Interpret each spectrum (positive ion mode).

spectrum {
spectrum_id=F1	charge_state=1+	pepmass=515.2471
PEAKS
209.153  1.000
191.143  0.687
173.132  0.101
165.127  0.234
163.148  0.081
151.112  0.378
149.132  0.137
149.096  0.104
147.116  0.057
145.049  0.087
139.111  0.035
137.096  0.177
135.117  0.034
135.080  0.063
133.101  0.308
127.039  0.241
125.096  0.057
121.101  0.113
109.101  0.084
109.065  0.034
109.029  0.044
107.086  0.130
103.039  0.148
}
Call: By mass alone: 151.112 C10H15O+, 133.101 C10H13+, 127.039 C6H7O3+. Retention 183 s.

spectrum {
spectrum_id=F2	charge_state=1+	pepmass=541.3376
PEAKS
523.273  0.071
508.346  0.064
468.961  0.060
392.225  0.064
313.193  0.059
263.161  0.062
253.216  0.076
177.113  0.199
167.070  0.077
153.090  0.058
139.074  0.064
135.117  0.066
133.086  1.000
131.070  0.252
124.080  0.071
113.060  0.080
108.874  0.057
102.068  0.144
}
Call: By mass alone: 133.086 C6H13O3+, 131.070 C6H11O3+, 113.060 C6H9O2+. Retention 187 s.

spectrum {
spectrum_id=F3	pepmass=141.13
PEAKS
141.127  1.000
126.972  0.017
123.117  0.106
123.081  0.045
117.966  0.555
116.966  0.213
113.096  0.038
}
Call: No annotation. Retention 191 s.

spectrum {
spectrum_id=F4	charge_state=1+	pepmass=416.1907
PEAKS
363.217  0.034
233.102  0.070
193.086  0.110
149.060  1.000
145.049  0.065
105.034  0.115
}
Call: No annotation. Retention 203 s.

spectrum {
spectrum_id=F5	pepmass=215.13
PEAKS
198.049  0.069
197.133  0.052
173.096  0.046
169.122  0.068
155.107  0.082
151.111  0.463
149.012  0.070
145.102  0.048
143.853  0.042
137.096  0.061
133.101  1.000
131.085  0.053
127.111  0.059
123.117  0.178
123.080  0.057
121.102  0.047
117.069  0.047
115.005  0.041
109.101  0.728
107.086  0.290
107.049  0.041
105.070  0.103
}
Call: By mass alone: 123.117 C9H15+, 109.101 C8H13+, 107.086 C8H11+. Retention 206 s.

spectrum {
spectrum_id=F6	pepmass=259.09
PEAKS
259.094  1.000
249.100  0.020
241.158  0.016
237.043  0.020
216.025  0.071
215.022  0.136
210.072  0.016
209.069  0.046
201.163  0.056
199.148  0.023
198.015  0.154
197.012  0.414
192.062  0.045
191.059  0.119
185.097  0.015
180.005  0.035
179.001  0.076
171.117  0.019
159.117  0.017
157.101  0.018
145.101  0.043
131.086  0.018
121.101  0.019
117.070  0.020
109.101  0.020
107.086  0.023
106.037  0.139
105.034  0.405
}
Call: By mass alone: 145.101 C11H13+, 107.086 C8H11+. Retention 212 s.

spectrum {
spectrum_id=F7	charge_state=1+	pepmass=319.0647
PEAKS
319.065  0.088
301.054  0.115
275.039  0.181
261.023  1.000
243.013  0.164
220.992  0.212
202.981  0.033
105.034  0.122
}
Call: Unknown. Retention 214 s.

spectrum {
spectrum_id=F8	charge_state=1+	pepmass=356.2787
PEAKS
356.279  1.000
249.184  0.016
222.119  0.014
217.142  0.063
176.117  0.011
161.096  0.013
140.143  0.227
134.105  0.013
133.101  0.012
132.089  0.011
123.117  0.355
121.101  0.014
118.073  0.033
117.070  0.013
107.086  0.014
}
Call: By mass alone: 140.143 C9H18N+, 123.117 C9H15+. Retention 225 s.

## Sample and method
Listed for the study as a whole: Homo sapiens, Felis catus
Instrument: qExactive
Run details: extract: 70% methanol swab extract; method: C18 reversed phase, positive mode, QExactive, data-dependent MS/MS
Title: Fermentation Festival Samples GNPS
Keywords: Fermentation
MassIVE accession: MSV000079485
